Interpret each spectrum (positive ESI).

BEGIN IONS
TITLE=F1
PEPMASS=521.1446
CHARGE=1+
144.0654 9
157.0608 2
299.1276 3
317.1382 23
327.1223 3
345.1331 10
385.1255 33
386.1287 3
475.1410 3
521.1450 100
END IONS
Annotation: Formula candidates: C21H25N6O8S+ 0.16; C29H21N4O6+ 0.10. Small ions: 157.0608 C6H9N2O3+, 144.0654 C6H10NO3+. tR 240 s.

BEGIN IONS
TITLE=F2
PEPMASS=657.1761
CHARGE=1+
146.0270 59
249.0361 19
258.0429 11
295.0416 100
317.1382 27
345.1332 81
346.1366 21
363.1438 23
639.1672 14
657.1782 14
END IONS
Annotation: Formula candidates: C31H33N2O12S+ 0.13. Mass differences fit H2O to 639.1672. tR 243 s.

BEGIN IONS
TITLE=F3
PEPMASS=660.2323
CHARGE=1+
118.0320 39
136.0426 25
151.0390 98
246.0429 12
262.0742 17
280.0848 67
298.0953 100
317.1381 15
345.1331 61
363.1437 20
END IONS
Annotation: Formula candidates: C29H42NO14S+ 0.09. tR 243 s.

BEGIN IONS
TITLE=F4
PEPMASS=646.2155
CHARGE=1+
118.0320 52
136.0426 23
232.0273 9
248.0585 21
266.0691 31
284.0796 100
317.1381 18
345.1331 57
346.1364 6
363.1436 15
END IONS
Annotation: Formula candidates: C28H40NO14S+ 0.11. tR 244 s.

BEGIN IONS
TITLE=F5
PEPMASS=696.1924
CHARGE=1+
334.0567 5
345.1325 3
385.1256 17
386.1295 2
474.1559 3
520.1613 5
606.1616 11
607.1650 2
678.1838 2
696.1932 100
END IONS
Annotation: Mass differences fit H2O to 678.1838, C6H8O6 to 520.1613. tR 244 s.

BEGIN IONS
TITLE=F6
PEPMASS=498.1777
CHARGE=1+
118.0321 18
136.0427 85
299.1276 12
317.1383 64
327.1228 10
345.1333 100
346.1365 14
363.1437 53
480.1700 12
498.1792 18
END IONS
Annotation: Peaks explained: 299.1276 C18H19O4+, 136.0427 C4H10NO2S+, 118.0321 C4H8NOS+. Ion C23H32NO9S+, likely [M+H]+ of C23H31NO9S; structure open. tR 245 s.

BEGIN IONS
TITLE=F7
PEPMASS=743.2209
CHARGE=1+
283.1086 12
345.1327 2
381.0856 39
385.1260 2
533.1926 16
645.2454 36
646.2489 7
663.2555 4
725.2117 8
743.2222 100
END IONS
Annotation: Mass differences fit H2O to 725.2117, HPO3 to 663.2555, H3PO4 to 645.2454. tR 246 s.

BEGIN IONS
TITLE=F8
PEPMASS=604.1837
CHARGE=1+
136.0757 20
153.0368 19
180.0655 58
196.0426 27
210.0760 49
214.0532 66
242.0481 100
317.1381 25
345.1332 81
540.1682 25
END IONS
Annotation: Formula candidates: C29H34NO11S+ 0.11. Mass differences fit CH2O2 + H2O to 540.1682. tR 247 s.

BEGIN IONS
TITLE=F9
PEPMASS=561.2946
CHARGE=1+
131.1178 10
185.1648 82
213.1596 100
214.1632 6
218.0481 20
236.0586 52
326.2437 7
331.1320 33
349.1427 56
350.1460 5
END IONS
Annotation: Formula candidates: C33H41N2O6+ 0.21. tR 248 s.

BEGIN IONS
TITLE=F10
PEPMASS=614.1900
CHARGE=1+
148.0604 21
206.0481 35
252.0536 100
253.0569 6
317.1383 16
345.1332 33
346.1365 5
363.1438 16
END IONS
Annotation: Formula candidates: C27H36NO13S+ 0.09. tR 249 s.

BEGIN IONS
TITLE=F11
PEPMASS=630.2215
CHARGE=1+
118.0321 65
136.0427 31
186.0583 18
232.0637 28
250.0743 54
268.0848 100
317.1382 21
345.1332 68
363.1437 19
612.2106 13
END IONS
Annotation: Formula candidates: C28H40NO13S+ 0.11. Mass differences fit H2O to 612.2106. tR 251 s.

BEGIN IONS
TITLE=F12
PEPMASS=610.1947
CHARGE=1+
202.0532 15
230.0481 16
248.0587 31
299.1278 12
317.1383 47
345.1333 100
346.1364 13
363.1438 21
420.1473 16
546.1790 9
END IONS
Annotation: Fragments: 420.1473 C21H26NO6S+, 248.0587 C9H14NO5S+. Ion C28H36NO12S+, likely [M+H]+ of C28H35NO12S; structure open. tR 251 s.

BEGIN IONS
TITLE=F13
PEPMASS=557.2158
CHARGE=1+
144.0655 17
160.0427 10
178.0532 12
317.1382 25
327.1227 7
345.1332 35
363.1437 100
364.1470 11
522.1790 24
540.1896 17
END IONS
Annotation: Fragment formulas: 540.1896 C25H34NO10S+, 522.1790 C25H32NO9S+, 144.0655 C6H10NO3+. Best ion formula, uncertain: C25H37N2O10S+. tR 253 s.

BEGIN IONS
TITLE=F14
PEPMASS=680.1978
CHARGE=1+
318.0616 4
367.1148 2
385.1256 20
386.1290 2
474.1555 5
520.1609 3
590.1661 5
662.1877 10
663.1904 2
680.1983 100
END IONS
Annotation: Formula candidates: C27H39NO17P+ 0.83. The first would be C27H38NO17P as [M+H]+. Under C27H39NO17P+: peaks explained: 662.1877 C27H37NO16P+, 590.1661 C24H33NO14P+, 385.1256 C14H26O10P+. Mass differences fit H2O to 662.1877. tR 253 s.

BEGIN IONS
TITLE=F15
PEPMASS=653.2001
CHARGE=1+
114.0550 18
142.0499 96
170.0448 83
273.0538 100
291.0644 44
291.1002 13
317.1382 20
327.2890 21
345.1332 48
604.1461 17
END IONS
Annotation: Formula candidates: C32H33N2O13+ 0.18. Small ions: 142.0499 C6H8NO3+, 114.0550 C5H8NO2+. tR 254 s.

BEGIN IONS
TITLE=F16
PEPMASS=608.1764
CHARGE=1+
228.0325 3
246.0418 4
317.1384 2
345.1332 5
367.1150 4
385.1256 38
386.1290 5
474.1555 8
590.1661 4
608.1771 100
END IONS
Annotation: Best ion formula, uncertain: C26H35NNaO12S+. Another ion of the same compound would help confirm this. tR 254 s.

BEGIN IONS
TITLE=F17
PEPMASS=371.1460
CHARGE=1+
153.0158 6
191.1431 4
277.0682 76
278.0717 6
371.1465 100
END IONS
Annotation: Formula candidates: C19H24NaO6+ 0.12. tR 255 s.

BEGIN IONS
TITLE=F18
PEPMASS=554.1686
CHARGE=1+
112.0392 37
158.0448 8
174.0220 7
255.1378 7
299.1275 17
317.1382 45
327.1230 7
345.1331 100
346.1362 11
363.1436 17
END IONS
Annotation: Formula candidates: C25H32NO11S+ 0.23. Small ions: 112.0392 C5H6NO2+. tR 255 s.

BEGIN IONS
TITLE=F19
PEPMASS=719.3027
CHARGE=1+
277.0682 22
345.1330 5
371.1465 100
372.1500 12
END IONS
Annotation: Fragment formulas: 371.1465 C19H24NaO6+, 277.0682 C12H14NaO6+. Best ion formula, uncertain: C38H48NaO12+. tR 257 s.

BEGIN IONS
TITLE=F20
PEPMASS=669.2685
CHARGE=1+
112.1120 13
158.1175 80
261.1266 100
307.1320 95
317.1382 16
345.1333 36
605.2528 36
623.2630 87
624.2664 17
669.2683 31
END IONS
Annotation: Formula candidates: C34H41N2O12+ 0.19. Mass differences fit CH2O2 to 623.2630, CH2O2 + H2O to 605.2528. Small ions: 112.1120 C7H14N+. tR 257 s.

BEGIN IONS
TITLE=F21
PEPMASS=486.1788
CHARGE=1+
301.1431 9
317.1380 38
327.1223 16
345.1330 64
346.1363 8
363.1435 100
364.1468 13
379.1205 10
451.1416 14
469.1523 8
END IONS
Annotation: Tentatively Echoside B, COc1c(-c2ccccc2)cc(OC2OC(C(=O)O)C(O)C(O)C2O)c(-c2ccccc2)c1O or a related isomer (C25H24O9, [M+NH4]+). This scan alone may not settle the call. tR 259 s.

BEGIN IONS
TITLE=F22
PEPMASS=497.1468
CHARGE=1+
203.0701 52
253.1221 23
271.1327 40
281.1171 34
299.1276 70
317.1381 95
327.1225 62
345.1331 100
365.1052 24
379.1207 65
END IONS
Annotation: Ion C23H29O10S+, likely [M+H]+ of C23H28O10S; structure open. tR 259 s.

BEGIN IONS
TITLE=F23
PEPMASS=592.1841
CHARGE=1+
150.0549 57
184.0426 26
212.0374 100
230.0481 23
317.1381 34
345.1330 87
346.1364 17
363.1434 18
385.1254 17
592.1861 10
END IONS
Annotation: Formula candidates: C28H34NO11S+ 0.14. tR 261 s.

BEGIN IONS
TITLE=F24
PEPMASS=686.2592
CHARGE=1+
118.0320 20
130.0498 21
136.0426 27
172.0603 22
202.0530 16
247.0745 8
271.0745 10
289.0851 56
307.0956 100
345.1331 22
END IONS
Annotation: Formula candidates: C39H44NO6S2+ 0.18. Small ions: 130.0498 C5H8NO3+. tR 262 s.

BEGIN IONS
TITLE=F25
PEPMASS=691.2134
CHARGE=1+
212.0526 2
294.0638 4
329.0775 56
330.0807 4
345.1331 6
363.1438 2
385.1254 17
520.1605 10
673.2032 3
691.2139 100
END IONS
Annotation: Formula candidates: C35H35N2O13+ 0.32. tR 262 s.

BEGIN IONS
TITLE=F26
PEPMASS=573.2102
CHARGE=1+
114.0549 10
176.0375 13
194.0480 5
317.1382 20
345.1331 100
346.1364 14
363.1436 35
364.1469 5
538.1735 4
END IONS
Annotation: Formula candidates: C25H37N2O11S+ 0.17. Small ions: 114.0549 C5H8NO2+. tR 263 s.

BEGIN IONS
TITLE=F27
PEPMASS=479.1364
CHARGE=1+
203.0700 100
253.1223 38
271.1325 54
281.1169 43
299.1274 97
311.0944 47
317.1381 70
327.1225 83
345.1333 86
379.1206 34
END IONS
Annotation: Likely calcium adduct ion: CaC17H31N2O9S+. tR 264 s.

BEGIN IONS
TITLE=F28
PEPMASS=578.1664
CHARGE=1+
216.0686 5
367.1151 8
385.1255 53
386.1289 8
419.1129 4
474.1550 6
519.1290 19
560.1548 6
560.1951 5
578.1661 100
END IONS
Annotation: Mass differences fit H2O to 560.1548. tR 265 s.

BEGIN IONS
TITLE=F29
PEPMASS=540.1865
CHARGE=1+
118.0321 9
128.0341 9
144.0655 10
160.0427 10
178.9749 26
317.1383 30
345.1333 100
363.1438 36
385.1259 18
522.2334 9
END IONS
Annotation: Assigned ions: 160.0427 C6H10NO2S+, 144.0655 C6H10NO3+, 128.0341 C5H6NO3+, 118.0321 C4H8NOS+. Best ion formula, uncertain: C25H34NO10S+. tR 268 s.

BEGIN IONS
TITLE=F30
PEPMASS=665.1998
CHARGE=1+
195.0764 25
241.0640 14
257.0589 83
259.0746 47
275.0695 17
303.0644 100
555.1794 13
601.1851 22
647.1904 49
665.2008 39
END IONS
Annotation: Formula candidates: C33H33N2O13+ 0.32. Mass differences fit H2O to 647.1904, CH2O2 + H2O to 601.1851. tR 269 s.

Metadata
Organism: Streptomyces sp.
Instrument: Q Exactive
Study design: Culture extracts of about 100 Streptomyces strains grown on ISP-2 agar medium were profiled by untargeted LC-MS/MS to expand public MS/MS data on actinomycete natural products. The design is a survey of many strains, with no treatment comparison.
Extract: methanol
Medium: ISP-2 agar
Material: culture extract
Time: 14 days
Method: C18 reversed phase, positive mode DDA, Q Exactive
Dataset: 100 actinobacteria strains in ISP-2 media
